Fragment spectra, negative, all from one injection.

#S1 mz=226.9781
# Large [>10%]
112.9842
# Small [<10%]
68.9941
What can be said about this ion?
Likely inorganic or metal-containing ion. This scan alone may not settle the call. Retention time: 16.0 min. CE 21.5.

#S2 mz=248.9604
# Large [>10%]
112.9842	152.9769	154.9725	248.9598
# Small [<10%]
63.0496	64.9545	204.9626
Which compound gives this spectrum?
Likely inorganic or metal-containing ion. Retention time: 16.0 min. CE 21.5.

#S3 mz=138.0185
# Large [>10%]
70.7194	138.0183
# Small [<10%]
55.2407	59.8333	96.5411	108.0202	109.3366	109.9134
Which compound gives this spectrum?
Likely inorganic or metal-containing ion. This scan alone may not settle the call. Retention time: 16.0 min. CE 21.5.

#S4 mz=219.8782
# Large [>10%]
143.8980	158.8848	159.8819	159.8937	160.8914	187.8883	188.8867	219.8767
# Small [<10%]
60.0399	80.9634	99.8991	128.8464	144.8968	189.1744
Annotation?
Likely inorganic or metal-containing ion. Retention time: 16.0 min. CE 21.5.

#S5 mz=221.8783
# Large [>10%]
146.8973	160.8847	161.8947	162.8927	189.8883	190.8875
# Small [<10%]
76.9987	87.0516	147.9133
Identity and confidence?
Likely inorganic or metal-containing ion. Retention time: 16.0 min. CE 21.5.

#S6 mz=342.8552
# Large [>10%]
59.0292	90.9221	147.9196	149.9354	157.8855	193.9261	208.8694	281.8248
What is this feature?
Likely inorganic or metal-containing ion. Retention time: 16.0 min. CE 21.5.

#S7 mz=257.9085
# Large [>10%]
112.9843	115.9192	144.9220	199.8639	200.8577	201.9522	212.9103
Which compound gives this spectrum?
Likely inorganic or metal-containing ion. Retention time: 16.0 min. CE 21.5.

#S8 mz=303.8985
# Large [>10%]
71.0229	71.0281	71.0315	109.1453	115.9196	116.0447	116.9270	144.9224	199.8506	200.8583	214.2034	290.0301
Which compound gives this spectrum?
Likely inorganic or metal-containing ion. Retention time: 16.0 min. CE 21.5.

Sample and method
Species: Solanum lycopersicum
MS platform: Thermo Q Exactive Plus Orbitrap
Preparation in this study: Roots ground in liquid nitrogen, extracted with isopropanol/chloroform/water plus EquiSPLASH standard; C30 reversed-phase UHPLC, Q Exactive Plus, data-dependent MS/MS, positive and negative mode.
This injection: material: roots; extract: isopropanol/chloroform/methanol lipid extraction; method: C30 reversed phase, negative mode; treatment: control (no waterlogging); strain: Moneymaker
Dataset: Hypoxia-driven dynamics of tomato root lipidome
